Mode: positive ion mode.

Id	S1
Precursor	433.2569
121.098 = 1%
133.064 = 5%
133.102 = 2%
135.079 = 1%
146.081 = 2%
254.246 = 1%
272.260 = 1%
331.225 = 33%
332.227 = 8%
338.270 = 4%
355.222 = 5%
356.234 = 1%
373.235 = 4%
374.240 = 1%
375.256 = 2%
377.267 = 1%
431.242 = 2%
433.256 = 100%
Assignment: Losses from the precursor: C2H4O2 to 373.235. Main product ions: 373.235 C21H34NaO4+, 331.225 C19H32NaO3+, 133.102 C10H13+, 133.064 C9H9O+. Likely formula C23H38O6 ([M+Na]+, ion C23H38NaO6+). Confidence 0.87. RT 6.1 min.

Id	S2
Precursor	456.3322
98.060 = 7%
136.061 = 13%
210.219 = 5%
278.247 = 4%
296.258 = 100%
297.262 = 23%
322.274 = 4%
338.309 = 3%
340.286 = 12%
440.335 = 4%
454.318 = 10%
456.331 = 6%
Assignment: Fragments: 340.286 C20H38NO3+, 296.258 C18H34NO2+, 136.061 C4H10NO4+. Ion formula probably C25H46NO6+. Confidence 0.58. RT 6.2 min.

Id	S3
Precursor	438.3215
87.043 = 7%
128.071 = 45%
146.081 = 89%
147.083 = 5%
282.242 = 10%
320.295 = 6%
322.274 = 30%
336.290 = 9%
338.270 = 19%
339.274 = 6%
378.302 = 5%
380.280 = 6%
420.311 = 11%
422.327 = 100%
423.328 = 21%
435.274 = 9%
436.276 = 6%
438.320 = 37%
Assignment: Losses from the precursor: H2O to 420.311. Peaks explained: 146.081 C6H12NO3+, 128.071 C6H10NO2+. Composition C25H44NO5+; not identified further. Confidence 0.95. RT 6.2 min.

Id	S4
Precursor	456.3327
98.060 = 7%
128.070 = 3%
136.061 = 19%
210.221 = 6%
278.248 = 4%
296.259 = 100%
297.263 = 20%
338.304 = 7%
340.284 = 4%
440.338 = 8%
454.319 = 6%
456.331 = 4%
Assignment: Main product ions: 296.259 C18H34NO2+, 136.061 C4H10NO4+, 98.060 C5H8NO+. Ion formula probably C25H46NO6+. Confidence 0.58. RT 6.2 min.

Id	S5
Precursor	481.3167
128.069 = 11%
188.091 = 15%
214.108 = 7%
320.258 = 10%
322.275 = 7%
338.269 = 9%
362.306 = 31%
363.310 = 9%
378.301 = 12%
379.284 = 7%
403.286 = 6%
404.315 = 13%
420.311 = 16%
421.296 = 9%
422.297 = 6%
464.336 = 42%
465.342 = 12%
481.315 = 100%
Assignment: Losses from the precursor: C2H4O2 to 421.296. No confident formula. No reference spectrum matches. RT 6.2 min.

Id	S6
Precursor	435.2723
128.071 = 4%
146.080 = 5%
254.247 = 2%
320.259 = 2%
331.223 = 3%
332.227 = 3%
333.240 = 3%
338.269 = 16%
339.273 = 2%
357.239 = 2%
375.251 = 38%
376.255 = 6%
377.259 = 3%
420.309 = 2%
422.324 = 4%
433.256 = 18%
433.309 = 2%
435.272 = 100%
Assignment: Losses from the precursor: C2H4O2 to 375.251. Main product ions: 375.251 C21H36NaO4+, 357.239 C21H34NaO3+, 333.240 C19H34NaO3+. Ion formula probably C23H40NaO6+. RT 6.2 min.

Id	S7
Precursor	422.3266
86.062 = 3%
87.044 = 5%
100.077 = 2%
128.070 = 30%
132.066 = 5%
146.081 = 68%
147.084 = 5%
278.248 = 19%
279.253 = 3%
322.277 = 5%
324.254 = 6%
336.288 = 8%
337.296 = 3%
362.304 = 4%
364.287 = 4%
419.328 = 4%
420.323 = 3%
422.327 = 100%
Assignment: Fragments: 278.248 C18H32NO+, 146.081 C6H12NO3+, 128.070 C6H10NO2+. Ion formula probably C25H44NO4+. Confidence 0.72. RT 6.2 min.

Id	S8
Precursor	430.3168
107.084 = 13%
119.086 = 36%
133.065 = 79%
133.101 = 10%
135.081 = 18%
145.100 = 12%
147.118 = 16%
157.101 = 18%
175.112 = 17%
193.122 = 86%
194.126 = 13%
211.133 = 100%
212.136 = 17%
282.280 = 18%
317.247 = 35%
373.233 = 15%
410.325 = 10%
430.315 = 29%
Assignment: Ion formula probably C23H44NO6+. This ion alone may not settle the call. Confidence 0.78. RT 6.3 min.

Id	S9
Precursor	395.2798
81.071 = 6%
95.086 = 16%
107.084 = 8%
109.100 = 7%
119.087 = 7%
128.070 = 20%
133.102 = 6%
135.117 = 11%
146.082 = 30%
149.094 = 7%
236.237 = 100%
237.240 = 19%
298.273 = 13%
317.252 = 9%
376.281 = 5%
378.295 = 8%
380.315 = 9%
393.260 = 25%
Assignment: Ion formula probably C23H39O5+. This scan alone may not settle the call. Some main peaks are unassigned, so the spectrum may be mixed. RT 6.3 min.

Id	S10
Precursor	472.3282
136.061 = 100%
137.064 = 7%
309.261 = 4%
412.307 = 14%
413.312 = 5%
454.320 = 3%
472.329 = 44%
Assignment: Losses from the precursor: C2H4O2 to 412.307. No confident formula. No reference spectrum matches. RT 6.4 min.

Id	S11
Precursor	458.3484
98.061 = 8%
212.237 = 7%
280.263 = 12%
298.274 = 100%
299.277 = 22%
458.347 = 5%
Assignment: By mass alone: 98.061 C5H8NO+. Formula candidates: C25H48NO6+ 0.42. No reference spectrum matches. RT 6.5 min.

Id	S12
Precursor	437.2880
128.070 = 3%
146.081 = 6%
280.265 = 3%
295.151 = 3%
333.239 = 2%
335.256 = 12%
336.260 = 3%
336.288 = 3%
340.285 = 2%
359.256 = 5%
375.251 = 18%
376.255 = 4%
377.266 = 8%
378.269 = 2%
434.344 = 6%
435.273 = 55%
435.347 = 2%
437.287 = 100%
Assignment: Assigned ions: 377.266 C21H38NaO4+, 375.251 C21H36NaO4+, 359.256 C21H36NaO3+, 335.256 C19H36NaO3+. Ion formula probably C23H42NaO6+. RT 6.5 min.

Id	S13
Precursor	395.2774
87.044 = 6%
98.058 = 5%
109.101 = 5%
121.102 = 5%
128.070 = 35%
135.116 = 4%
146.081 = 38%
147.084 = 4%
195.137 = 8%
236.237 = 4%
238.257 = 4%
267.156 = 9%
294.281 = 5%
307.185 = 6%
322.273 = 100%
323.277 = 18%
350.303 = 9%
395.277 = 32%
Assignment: By mass alone: 146.081 C6H12NO3+, 87.044 C4H7O2+. No confident formula. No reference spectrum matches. RT 6.6 min.

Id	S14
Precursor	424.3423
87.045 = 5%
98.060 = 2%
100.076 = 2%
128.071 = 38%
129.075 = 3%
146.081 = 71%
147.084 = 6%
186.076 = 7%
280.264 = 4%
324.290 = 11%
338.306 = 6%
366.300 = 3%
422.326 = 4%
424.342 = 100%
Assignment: Main product ions: 324.290 C20H38NO2+, 186.076 C8H12NO4+, 146.081 C6H12NO3+, 128.071 C6H10NO2+. Ion formula probably C25H46NO4+. Confidence 0.81. RT 6.6 min.

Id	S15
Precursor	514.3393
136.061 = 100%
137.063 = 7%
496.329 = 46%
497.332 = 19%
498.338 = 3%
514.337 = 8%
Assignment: Losses from the precursor: H2O to 496.329. No confident formula. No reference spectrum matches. RT 6.6 min.

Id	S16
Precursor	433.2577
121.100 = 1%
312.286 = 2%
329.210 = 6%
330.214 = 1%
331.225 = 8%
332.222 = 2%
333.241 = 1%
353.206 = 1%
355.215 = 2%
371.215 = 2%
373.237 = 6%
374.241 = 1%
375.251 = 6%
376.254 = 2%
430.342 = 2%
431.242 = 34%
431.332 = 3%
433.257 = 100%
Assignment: Losses from the precursor: C2H4O2 to 373.237. Ion formula probably C23H38NaO6+. This scan alone may not settle the call. RT 6.7 min.

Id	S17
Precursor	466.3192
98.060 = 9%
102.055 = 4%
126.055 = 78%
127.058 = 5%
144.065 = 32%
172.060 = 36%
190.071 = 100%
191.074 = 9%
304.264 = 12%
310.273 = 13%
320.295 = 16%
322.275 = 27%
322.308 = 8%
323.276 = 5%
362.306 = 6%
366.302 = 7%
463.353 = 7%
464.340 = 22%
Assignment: By mass alone: 144.065 C6H10NO3+, 98.060 C5H8NO+. Formula candidates: C23H48NO6S+ 0.44. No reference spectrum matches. RT 6.7 min.

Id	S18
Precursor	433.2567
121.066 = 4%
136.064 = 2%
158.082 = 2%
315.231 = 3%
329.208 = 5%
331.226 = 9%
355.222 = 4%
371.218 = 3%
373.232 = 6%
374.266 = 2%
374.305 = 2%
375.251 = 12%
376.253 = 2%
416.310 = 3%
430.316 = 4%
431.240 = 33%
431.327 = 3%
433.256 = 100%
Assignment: Fragments: 375.251 C21H36NaO4+, 331.226 C19H32NaO3+, 121.066 C8H9O+. Ion formula probably C23H38NaO6+. RT 6.8 min.

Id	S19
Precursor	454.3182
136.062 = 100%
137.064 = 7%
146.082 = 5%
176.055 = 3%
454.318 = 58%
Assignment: By mass alone: 146.082 C6H12NO3+, 136.062 C5H6N5+. Often a marker: 136.062 (protonated adenine); isomers are possible. No confident formula. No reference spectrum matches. RT 6.8 min.

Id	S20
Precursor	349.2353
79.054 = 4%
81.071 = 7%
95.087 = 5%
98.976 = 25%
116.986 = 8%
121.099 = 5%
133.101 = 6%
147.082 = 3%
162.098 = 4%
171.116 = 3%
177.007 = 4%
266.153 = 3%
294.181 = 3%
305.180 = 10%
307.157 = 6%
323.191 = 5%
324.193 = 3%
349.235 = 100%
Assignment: Composition C19H34NaO4+; not identified further. This ion alone may not settle the call. RT 6.8 min.

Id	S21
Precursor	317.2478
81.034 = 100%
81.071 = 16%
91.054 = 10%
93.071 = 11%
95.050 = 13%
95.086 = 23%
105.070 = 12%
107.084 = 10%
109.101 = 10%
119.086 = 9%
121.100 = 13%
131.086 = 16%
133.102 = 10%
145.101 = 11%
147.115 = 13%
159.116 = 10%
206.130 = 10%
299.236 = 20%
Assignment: Likely formula C21H32O2 ([M+H]+, ion C21H33O2+). This scan alone may not settle the call. Confidence 0.78. RT 6.8 min.

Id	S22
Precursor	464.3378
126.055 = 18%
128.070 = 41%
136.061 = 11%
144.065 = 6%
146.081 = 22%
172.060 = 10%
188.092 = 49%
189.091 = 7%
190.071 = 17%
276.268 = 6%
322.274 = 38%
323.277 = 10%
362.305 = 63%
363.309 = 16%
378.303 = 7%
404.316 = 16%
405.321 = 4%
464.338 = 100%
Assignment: Losses from the precursor: C2H4O2 to 404.316. Ion formula probably C27H46NO5+. This scan alone may not settle the call. Confidence 0.73. RT 6.9 min.

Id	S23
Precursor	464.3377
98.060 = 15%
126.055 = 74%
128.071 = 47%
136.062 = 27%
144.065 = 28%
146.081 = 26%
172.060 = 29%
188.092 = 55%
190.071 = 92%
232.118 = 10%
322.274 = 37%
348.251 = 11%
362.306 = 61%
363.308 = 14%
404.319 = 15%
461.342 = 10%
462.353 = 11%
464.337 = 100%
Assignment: By mass alone: 146.081 C6H12NO3+, 144.065 C6H10NO3+, 136.062 C5H6N5+, 128.071 C6H10NO2+, 126.055 C6H8NO2+, 98.060 C5H8NO+. Often a marker: 136.062 (protonated adenine); isomers are possible. No confident formula. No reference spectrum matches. RT 6.9 min.

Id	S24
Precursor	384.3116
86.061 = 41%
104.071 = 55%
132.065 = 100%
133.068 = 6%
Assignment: By mass alone: 132.065 C5H10NO3+, 104.071 C4H10NO2+, 86.061 C4H8NO+. Formula candidates: C22H42NO4+ 0.79. The first would be C22H41NO4 as [M+H]+. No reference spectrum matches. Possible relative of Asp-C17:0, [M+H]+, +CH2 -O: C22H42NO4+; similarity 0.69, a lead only. RT 7.1 min.

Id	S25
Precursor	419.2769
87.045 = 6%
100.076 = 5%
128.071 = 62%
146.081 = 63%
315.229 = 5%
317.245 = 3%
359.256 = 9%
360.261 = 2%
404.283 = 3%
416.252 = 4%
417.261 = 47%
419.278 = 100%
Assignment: Losses from the precursor: C2H4O2 to 359.256. Composition C23H40NaO5+; not identified further. This scan alone may not settle the call. RT 7.1 min.

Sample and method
Source given for the study: food metagenome
Acquired on: maXis
Material: avocado
Method: dilution 1x
Project: GFOP - subsets - Qemistree
